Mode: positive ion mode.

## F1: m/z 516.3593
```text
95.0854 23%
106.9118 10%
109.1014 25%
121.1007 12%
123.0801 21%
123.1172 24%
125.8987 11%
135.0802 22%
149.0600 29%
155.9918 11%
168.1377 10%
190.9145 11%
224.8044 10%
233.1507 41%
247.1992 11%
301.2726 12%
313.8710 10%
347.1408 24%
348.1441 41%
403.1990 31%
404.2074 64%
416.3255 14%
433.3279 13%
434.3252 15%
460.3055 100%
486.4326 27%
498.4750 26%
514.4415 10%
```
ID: Low-mass fragments fit 123.1172 C9H15+, 121.1007 C9H13+, 109.1014 C8H13+, 95.0854 C7H11+. Eluted at 41.5 min.

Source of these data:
Species: Homo sapiens
MS platform: LTQ Orbitrap Velos
Sample metadata: time: 24 h; material: primary human airway epithelial cells; method: lipidomics LC-MS/MS positive mode, HSS T3 column, LTQ Orbitrap Velos; treatment: icMERS-CoV infection
Project: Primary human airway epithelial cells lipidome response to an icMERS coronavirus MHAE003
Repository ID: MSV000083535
